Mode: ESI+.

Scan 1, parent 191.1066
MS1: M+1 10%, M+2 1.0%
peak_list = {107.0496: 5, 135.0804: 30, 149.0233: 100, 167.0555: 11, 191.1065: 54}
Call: The ion is C12H15O2+. This ion alone may not settle the call. Some main peaks are unassigned, so the spectrum may be mixed. Observed at 3.8 min.

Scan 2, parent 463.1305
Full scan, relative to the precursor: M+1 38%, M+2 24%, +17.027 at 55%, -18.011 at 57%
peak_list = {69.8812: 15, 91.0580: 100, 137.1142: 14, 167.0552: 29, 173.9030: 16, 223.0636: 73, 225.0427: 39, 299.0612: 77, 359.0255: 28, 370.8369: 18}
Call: Best ion formula, uncertain: C23H22F3N2O3S+. Likely class: Organooxygen compounds. Observed at 3.8 min.
Peak formulas, by exact mass: 299.0612: C16H13NO3S+• | 137.1142: C7H15F2+ | 91.0580: C4H11S+

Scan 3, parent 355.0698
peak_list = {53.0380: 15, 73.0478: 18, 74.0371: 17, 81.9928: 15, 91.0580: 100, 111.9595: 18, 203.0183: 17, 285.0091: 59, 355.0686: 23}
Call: Reads as siloxane background ion. Observed at 3.9 min.

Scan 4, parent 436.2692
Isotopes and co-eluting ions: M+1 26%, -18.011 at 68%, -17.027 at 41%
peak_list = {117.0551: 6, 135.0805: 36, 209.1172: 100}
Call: Likely CC(C)OCC(O)COc1ccc(C(C)(C)c2ccc(OCC(O)CO)cc2)cc1 (C24H34O6, [M+NH4]+). Likely class: Benzene and substituted derivatives. Observed at 3.9 min.
Candidates for C24H34O6 [M+NH4]+, with the chance of each: 0.78 CC(C)OCC(O)COc1ccc(C(C)(C)c2ccc(OCC(O)CO)cc2)cc1 | 0.22 not listed
Peak formulas, by exact mass: 209.1172: C12H17O3+ | 135.0805: C9H11O+ | 117.0551: C5H9O3+

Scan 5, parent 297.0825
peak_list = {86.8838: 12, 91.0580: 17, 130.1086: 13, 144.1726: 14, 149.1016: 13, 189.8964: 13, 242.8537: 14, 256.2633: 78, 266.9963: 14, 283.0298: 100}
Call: Reads as metal adduct ion. Observed at 3.9 min.

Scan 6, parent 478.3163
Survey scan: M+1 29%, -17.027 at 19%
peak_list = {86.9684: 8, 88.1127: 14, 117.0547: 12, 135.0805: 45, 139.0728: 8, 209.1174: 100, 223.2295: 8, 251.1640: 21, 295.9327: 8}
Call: [M+NH4]+ of C27H40O6; a weak lead is CC(C)OCC(O)COc1ccc(C(C)(C)c2ccc(OCC(O)COC(C)C)cc2)cc1 or something close to it. Likely class: Benzene and substituted derivatives. Observed at 3.9 min.
Candidates for C27H40O6 [M+NH4]+, with the chance of each: 0.41 CC(C)OCC(O)COc1ccc(C(C)(C)c2ccc(OCC(O)COC(C)C)cc2)cc1 | 0.59 not listed
Peak formulas, by exact mass: 251.1640: C15H23O3+ | 209.1174: C12H17O3+ | 135.0805: C9H11O+ | 117.0547: C5H9O3+

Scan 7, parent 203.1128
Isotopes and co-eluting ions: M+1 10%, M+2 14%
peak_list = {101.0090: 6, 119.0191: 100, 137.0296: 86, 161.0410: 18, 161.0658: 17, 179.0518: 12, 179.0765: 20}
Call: Reads as magnesium adduct ion (MgC8H19O4+). Observed at 3.9 min.

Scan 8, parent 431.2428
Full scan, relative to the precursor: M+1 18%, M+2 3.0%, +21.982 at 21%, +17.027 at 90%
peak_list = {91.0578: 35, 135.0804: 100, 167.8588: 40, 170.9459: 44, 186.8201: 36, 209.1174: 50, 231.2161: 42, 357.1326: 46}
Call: Best ion formula, uncertain: C25H35O6+. This scan alone may not settle the call. Some main peaks are unassigned, so the spectrum may be mixed. Observed at 3.9 min.

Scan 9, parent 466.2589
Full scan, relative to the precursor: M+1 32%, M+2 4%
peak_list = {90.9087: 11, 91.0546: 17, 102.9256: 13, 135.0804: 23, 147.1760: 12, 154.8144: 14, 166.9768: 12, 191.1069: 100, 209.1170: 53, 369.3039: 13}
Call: Ion C28H36NO5+, likely [M+NH4]+ of C28H32O5; structure open. Likely class: Benzene and substituted derivatives. Observed at 3.9 min.
Candidates for C28H32O5 [M+NH4]+, with the chance of each: 0.19 CC(C)(c1ccc(OCC(O)COCc2ccccc2)cc1)c1ccc(OCC2CO2)cc1 (in silico) | 0.81 not listed
Peak formulas, by exact mass: 209.1170: C12H17O3+ | 191.1069: C12H15O2+ | 135.0804: C9H11O+ | 91.0546: C7H7+

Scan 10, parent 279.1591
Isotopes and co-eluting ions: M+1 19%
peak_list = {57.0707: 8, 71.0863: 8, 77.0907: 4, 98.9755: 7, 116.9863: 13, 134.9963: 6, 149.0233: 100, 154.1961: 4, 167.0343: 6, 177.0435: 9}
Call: Tentatively MEHP, CCCCC(CC)COC(=O)c1ccccc1C(=O)O (C16H22O4, [M+H]+). Likely class: Benzene and substituted derivatives. Observed at 3.9 min.
Candidates for C16H22O4 [M+H]+, with the chance of each: 0.55 MEHP, CCCCC(CC)COC(=O)c1ccccc1C(=O)O | 0.08 Dibutyl phthalate, CCCCOC(=O)c1ccccc1C(=O)OCCCC | 0.06 Octyl hydrogen phthalate, CCCCCCCCOC(=O)c1ccccc1C(=O)O | 0.04 Diisobutyl phthalate, CC(C)COC(=O)c1ccccc1C(=O)OCC(C)C | 0.27 not listed
Peak formulas, by exact mass: 167.0343: C8H7O4+ (C8H16 lost) | 149.0233: C8H5O3+ (C8H18O lost) | 71.0863: C5H11+ | 57.0707: C4H9+

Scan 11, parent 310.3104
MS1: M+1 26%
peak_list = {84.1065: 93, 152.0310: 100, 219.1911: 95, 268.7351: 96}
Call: Best ion formula, uncertain: C20H40NO+. This scan alone may not settle the call. Some main peaks are unassigned, so the spectrum may be mixed. Observed at 3.9 min.

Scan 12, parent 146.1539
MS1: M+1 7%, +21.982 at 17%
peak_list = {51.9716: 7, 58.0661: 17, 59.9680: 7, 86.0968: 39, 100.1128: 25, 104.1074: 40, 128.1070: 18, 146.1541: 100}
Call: Ion C8H20NO+, likely [M+H]+ of C8H19NO; structure open. Likely class: Organonitrogen compounds. Observed at 3.9 min.
Candidates for C8H19NO [M+H]+, with the chance of each: 0.31 N-ethyl-N-propylpropan-1-amine oxide, CCC[N+]([O-])(CC)CCC | 0.06 CCCC[N+](C)([O-])CCC (in silico) | 0.63 not listed
Peak formulas, by exact mass: 146.1541: C8H20NO+ (precursor) | 104.1074: C5H14NO+ (C3H6 lost) | 100.1128: C6H14N+ (C2H6O lost) | 86.0968: C5H12N+ (C3H8O lost) | 58.0661: C3H8N+ (C5H12O lost)

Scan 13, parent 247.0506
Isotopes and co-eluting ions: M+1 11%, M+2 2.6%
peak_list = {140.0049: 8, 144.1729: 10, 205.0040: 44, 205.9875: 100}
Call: Reads as metal adduct ion. Observed at 3.9 min.

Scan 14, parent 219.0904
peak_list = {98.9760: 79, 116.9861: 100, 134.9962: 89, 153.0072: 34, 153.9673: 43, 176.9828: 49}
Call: Reads as calcium adduct ion (CaC8H19O4+). The spectrum may be mixed. Observed at 3.9 min.

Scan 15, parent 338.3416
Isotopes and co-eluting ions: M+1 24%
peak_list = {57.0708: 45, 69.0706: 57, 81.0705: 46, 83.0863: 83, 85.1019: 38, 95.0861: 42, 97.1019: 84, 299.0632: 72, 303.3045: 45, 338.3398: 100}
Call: Neutral losses: H2O + NH3 to 303.3045. Formula: undetermined. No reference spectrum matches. Observed at 3.9 min.

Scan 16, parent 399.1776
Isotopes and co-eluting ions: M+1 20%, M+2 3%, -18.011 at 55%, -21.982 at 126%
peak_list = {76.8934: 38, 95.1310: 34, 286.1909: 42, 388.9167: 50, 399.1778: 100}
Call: The ion is C21H28NaO6+. This ion alone may not settle the call. Observed at 3.9 min.

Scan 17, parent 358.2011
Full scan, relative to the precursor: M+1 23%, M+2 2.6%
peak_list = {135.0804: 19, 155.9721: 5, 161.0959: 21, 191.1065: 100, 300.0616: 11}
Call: Likely Bisphenol A diglycidyl ether, CC(C)(c1ccc(OCC2CO2)cc1)c1ccc(OCC2CO2)cc1 (C21H24O4, [M+NH4]+). Likely class: Benzene and substituted derivatives. Observed at 4.0 min.
Candidates for C21H24O4 [M+NH4]+, with the chance of each: 0.89 Bisphenol A diglycidyl ether, CC(C)(c1ccc(OCC2CO2)cc1)c1ccc(OCC2CO2)cc1 | 0.11 not listed
Peak formulas, by exact mass: 191.1065: C12H15O2+ (*C(C)(C)c1ccc(OCC2CO2)cc1) | 161.0959: C11H13O+ (C10H15NO3 lost) | 135.0804: C9H11O+

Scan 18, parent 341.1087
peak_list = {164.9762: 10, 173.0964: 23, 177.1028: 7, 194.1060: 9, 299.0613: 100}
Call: Reads as siloxane background ion. Observed at 4.0 min.

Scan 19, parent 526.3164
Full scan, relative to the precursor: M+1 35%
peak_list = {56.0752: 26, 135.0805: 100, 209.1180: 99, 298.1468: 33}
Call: Ion C31H44NO6+, likely [M+NH4]+ of C31H40O6; structure open. Likely class: Benzene and substituted derivatives. This scan alone may not settle the call. Observed at 4.0 min.
Candidates for C31H40O6 [M+NH4]+, with the chance of each: 0.17 CC(C)OCC(O)COc1ccc(C(C)(C)c2ccc(OCC(O)COCc3ccccc3)cc2)cc1 (in silico) | 0.83 not listed
Peak formulas, by exact mass: 209.1180: C12H17O3+ | 135.0805: C9H11O+

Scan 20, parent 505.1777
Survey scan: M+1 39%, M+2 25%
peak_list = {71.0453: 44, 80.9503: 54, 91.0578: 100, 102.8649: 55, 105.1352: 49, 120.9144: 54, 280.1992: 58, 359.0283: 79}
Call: Reads as siloxane background ion. This scan alone may not settle the call. Observed at 4.0 min.

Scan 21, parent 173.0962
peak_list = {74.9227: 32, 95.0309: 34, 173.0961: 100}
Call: The ion is C12H13O+. May be an in-source fragment. The spectrum may be mixed. Observed at 4.0 min.

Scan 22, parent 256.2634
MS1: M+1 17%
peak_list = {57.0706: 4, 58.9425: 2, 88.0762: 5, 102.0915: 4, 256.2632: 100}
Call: [M+H]+ of C16H33NO; a weak lead is 4-Dodecylmorpholine, CCCCCCCCCCCCN1CCOCC1 or something close to it. Observed at 4.0 min.
Candidates for C16H33NO [M+H]+, with the chance of each: 0.42 4-Dodecylmorpholine, CCCCCCCCCCCCN1CCOCC1 | 0.15 Palmitamide, CCCCCCCCCCCCCCCC(N)=O | 0.04 4-(9,9-dimethyldecyl)morpholine, CC(C)(C)CCCCCCCCN1CCOCC1 | 0.39 not listed
Peak formulas, by exact mass: 256.2632: C16H34NO+ (precursor) | 102.0915: C5H12NO+ (C11H22 lost) | 88.0762: C4H10NO+ (C12H24 lost) | 57.0706: C4H9+ (C12H25NO lost)

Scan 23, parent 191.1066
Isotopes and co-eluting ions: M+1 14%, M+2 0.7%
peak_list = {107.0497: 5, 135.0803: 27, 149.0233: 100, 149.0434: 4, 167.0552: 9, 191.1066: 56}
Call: The ion is C12H15O2+. This ion alone may not settle the call. Some main peaks are unassigned, so the spectrum may be mixed. Observed at 4.0 min.

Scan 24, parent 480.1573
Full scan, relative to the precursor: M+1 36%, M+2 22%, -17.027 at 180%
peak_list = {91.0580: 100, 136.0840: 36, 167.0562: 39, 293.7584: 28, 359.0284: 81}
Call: Reads as siloxane background ion. Observed at 4.0 min.

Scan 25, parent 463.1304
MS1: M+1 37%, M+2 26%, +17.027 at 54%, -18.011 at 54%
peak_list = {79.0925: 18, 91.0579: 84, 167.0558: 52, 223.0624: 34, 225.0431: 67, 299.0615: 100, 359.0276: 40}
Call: Best ion formula, uncertain: C23H22F3N2O3S+. Likely class: Organooxygen compounds. Observed at 4.0 min.
Peak formulas, by exact mass: 299.0615: C16H13NO3S+• | 223.0624: C14H9NO2+• | 91.0579: C4H11S+

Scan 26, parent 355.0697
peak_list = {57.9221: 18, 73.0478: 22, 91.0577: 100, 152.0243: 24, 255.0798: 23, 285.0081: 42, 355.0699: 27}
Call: Reads as siloxane background ion. Observed at 4.0 min.

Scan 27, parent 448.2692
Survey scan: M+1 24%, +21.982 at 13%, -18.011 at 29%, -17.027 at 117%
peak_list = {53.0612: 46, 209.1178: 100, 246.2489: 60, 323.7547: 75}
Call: Best ion formula, uncertain: C25H38NO6+. Observed at 4.0 min.

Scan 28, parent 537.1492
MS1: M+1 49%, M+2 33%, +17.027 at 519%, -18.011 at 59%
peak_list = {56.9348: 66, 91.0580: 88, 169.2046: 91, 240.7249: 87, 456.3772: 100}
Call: Reads as siloxane background ion. This scan alone may not settle the call. Observed at 4.0 min.

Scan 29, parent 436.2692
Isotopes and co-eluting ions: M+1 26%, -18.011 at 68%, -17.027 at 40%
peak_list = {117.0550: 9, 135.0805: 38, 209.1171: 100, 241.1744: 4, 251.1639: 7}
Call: Likely CC(C)OCC(O)COc1ccc(C(C)(C)c2ccc(OCC(O)CO)cc2)cc1 (C24H34O6, [M+NH4]+). Likely class: Benzene and substituted derivatives. Observed at 4.0 min.
Candidates for C24H34O6 [M+NH4]+, with the chance of each: 0.78 CC(C)OCC(O)COc1ccc(C(C)(C)c2ccc(OCC(O)CO)cc2)cc1 | 0.22 not listed
Peak formulas, by exact mass: 251.1639: C15H23O3+ (*C(C)(C)c1ccc(OCC(O)COC(C)C)cc1) | 209.1171: C12H17O3+ | 135.0805: C9H11O+ | 117.0550: C5H9O3+

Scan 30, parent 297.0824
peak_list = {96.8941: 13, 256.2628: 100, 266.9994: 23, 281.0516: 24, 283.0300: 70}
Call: Reads as metal adduct ion. Observed at 4.0 min.

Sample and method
Sample origin: Homo sapiens
Acquired on: Thermo Scientific Q Exactive Orbitrap
Material: cerebrospinal fluid
Time: run-in start (before transplantation)
Method: lipidomics positive mode
Treatment: intracerebroventricular transplantation of allogeneic neural stem cells
Clinical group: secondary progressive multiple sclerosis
Run details: time group: START
Title: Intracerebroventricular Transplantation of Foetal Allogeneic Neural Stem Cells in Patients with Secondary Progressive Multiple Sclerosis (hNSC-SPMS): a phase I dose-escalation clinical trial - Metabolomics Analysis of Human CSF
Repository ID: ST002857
